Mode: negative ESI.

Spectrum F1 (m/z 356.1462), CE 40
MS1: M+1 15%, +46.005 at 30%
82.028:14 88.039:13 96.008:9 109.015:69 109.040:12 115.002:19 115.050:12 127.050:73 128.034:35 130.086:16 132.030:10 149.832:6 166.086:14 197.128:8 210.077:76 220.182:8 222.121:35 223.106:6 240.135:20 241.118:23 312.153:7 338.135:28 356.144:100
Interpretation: Likely formula C15H23N3O7 ([M-H]-, ion C15H22N3O7-). This scan alone may not settle the call. Confidence 0.92. Observed at 196 s.
Peak assignments: m/z 82.028 C4H4NO- | m/z 88.039 C3H6NO2- | m/z 96.008 C4H2NO2- | m/z 109.040 C5H5N2O- | m/z 115.002 C4H3O4- | m/z 115.050 C4H7N2O2- | m/z 127.050 C5H7N2O2- | m/z 128.034 C5H6NO3- | m/z 130.086 C6H12NO2- | m/z 132.030 C4H6NO4- | m/z 166.086 C9H12NO2- loss of C6H10N2O5 | m/z 197.128 C10H17N2O2- loss of C5H5NO5 | m/z 210.077 C10H12NO4- loss of C5H10N2O3 | m/z 223.106 C11H15N2O3- loss of C4H7NO4 | m/z 241.118 C11H17N2O4- loss of C4H5NO3 | m/z 312.153 C14H22N3O5- loss of CO2 | m/z 338.135 C15H20N3O6- loss of H2O | m/z 356.144 precursor

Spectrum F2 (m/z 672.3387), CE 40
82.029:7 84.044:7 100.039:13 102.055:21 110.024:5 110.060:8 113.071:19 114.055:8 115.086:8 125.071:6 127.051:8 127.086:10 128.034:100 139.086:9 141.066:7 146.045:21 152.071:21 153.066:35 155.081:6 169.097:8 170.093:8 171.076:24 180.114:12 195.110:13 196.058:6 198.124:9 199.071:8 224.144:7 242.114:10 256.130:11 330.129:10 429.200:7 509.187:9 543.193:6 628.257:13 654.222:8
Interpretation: By mass alone: 128.034 C5H6NO3-, 115.086 C5H11N2O-, 114.055 C5H8NO2-, 113.071 C5H9N2O-, 110.024 C5H4NO2-, 102.055 C4H8NO2-, 100.039 C4H6NO2-. Formula: undetermined. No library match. The spectrum may be mixed. Observed at 197 s.

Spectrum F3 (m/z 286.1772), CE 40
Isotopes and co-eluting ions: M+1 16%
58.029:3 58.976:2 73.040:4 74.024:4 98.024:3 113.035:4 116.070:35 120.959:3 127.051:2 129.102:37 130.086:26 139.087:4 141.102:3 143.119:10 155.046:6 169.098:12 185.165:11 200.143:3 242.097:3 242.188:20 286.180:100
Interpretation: Tentative formulas, best first: C13H24N3O4- (80% of fragment height). If right, neutral C13H25N3O4, [M-H]-. Under C13H24N3O4-: fragments: 185.165 C10H21N2O-, 169.098 C8H13N2O2-, 155.046 C6H7N2O3-, 143.119 C7H15N2O-, 141.102 C7H13N2O-, 139.087 C7H11N2O-, 130.086 C6H12NO2-, 129.102 C6H13N2O-, 127.051 C5H7N2O2-, 116.070 C5H10NO2-, 113.035 C4H5N2O2-, 98.024 C4H4NO2-, 74.024 C2H4NO2-, 73.040 C2H5N2O-, 58.029 C2H4NO-. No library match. Observed at 196 s.

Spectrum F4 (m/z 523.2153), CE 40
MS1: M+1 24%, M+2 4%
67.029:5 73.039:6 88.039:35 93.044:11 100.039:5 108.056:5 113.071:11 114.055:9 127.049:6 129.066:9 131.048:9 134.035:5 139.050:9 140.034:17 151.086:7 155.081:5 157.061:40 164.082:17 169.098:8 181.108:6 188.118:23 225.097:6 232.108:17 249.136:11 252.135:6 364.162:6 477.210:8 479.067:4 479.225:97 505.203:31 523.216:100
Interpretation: Precursor loses H2O to 505.203, CO2 to 479.225. By mass alone: 140.034 C6H6NO3-, 114.055 C5H8NO2-, 113.071 C5H9N2O-, 88.039 C3H6NO2-, 73.039 C2H5N2O-. Tentative formulas, best first: C22H31N6O9- (100% of fragment height). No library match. Observed at 197 s.

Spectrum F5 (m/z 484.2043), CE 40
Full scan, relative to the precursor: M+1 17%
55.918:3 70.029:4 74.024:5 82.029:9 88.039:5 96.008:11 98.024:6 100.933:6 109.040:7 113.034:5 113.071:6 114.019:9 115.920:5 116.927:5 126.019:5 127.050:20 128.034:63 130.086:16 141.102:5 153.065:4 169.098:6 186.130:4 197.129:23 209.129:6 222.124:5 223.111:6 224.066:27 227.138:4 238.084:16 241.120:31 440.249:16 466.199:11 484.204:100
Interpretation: By mass alone: 128.034 C5H6NO3-, 126.019 C5H4NO3-, 114.019 C4H4NO3-, 113.071 C5H9N2O-, 98.024 C4H4NO2-, 96.008 C4H2NO2-, 88.039 C3H6NO2-, 74.024 C2H4NO2-, 70.029 C3H4NO-. Formula: undetermined. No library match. Observed at 197 s.

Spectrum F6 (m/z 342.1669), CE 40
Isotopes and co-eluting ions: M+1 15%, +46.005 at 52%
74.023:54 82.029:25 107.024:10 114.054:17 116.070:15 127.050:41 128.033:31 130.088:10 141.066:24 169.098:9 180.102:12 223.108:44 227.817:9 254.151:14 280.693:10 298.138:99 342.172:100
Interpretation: Tentative formulas, best first: C15H24N3O6- (88% of fragment height). If right, neutral C15H25N3O6, [M-H]-. Under C15H24N3O6-: main product ions: 298.138 C13H20N3O5-, 223.108 C11H15N2O3-, 180.102 C10H14NO2-, 169.098 C8H13N2O2-, 141.066 C6H9N2O2-, 128.033 C5H6NO3-, 127.050 C5H7N2O2-, 116.070 C5H10NO2-, 114.054 C5H8NO2-, 107.024 C5H3N2O-, 82.029 C4H4NO-, 74.023 C2H4NO2-. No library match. Observed at 196 s.

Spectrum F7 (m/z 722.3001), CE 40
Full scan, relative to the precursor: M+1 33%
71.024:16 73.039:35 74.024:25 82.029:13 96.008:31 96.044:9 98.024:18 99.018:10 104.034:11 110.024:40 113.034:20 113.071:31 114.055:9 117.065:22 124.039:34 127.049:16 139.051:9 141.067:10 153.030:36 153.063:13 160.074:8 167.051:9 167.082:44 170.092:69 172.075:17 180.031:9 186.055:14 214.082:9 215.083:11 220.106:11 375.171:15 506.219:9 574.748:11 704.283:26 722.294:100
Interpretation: Precursor loses H2O to 704.283. By mass alone: 117.065 C4H9N2O2-, 114.055 C5H8NO2-, 113.071 C5H9N2O-, 113.034 C4H5N2O2-, 110.024 C5H4NO2-, 104.034 C3H6NO3-, 99.018 C3H3N2O2-, 98.024 C4H4NO2-, 74.024 C2H4NO2-, 73.039 C2H5N2O-, 71.024 C2H3N2O-. Possible markers: 74.024 (glycinate). Formula: undetermined. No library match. Observed at 197 s.

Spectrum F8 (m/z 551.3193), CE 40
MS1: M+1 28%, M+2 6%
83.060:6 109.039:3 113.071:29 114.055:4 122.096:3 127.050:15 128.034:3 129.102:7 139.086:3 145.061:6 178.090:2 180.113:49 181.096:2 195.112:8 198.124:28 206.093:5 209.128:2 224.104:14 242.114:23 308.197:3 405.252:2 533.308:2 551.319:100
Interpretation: By mass alone: 114.055 C5H8NO2-, 113.071 C5H9N2O-. Tentative formulas, best first: C25H47N2O11- (97% of fragment height); C26H43N6O7- (97% of fragment height). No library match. Observed at 196 s.

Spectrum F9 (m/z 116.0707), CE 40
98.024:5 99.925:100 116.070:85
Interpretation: Likely formula C5H11NO2 ([M-H]-, ion C5H10NO2-). The spectrum may be mixed. Observed at 196 s.

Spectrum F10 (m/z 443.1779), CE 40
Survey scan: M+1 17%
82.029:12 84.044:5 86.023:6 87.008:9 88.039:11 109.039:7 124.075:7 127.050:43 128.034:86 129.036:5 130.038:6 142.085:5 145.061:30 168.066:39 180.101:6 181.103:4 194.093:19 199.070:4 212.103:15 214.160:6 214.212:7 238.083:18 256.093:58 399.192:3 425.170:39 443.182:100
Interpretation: Likely magnesium adduct ion: MgC16H34NO9Cl-. Confidence 0.53. Observed at 196 s.

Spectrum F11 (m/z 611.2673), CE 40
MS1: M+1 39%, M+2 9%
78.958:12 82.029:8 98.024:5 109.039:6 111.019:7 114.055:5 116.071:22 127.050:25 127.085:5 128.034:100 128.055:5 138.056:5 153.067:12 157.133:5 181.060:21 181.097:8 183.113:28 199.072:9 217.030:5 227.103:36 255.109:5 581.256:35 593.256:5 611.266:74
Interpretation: Precursor loses CH2O to 581.256. By mass alone: 128.034 C5H6NO3-, 116.071 C5H10NO2-. Formula: undetermined. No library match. Observed at 196 s.

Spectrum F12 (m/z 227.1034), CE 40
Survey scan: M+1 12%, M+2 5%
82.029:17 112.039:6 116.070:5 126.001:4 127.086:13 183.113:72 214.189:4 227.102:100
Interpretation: Likely Pyroglutamylvaline, CC(C)C(NC(=O)C1CCC(=O)N1)C(=O)O or a close isomer (C10H16N2O4, [M-H]-). Class: Carboxylic acids and derivatives. This scan alone may not settle the call. Confidence 0.71. Observed at 197 s.
Candidates for C10H16N2O4 [M-H]-, with the chance of each: Pyroglutamylvaline, CC(C)C(NC(=O)C1CCC(=O)N1)C(=O)O: 71% | 2-[(5-oxopyrrolidine-2-carbonyl)amino]pentanoic acid, CCCC(NC(=O)C1CCC(=O)N1)C(=O)O: 4% | something else: 25%
Peak assignments: m/z 82.029 C4H4NO- loss of C6H11NO3 | m/z 112.039 C5H6NO2- loss of C5H9NO2 | m/z 116.070 C5H10NO2- loss of C5H5NO2 | m/z 127.086 C6H11N2O- loss of C4H4O3 | m/z 183.113 C9H15N2O2- loss of CO2 | m/z 227.102 precursor

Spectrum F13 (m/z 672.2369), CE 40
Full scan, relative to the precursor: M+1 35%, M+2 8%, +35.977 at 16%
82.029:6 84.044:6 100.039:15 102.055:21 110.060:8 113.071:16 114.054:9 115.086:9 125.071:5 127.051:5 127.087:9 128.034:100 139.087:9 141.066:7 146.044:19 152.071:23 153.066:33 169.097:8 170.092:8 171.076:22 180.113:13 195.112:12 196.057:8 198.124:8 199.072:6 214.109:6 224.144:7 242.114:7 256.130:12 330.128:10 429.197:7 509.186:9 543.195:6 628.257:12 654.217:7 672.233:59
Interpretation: By mass alone: 128.034 C5H6NO3-, 115.086 C5H11N2O-, 113.071 C5H9N2O-, 102.055 C4H8NO2-, 100.039 C4H6NO2-, 84.044 C4H6NO-. Formula: undetermined. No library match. Observed at 197 s.

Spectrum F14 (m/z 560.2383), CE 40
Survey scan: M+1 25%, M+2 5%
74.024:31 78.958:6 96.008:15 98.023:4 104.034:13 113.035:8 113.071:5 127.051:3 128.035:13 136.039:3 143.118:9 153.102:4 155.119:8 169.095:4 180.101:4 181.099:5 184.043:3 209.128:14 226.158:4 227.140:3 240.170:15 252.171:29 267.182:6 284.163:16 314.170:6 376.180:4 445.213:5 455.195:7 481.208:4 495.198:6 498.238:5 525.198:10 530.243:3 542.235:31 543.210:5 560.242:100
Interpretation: Precursor loses NH3 to 543.210, H2O + NH3 to 525.198. By mass alone: 155.119 C8H15N2O-, 113.071 C5H9N2O-, 104.034 C3H6NO3-, 74.024 C2H4NO2-. Possible markers: 74.024 (glycinate). Formula: undetermined. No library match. Observed at 197 s.

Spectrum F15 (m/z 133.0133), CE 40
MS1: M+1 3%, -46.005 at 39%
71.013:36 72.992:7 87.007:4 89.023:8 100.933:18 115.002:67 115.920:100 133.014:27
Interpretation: The ion is C4H5O5-. Observed at 197 s.

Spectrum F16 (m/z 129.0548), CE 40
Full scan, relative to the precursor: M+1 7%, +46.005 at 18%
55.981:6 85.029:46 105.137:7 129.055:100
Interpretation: Best ion formula, uncertain: C6H9O3-. Confidence 0.72. Observed at 197 s.
Peak assignments: m/z 85.029 C4H5O2- loss of C2H4O | m/z 129.055 precursor
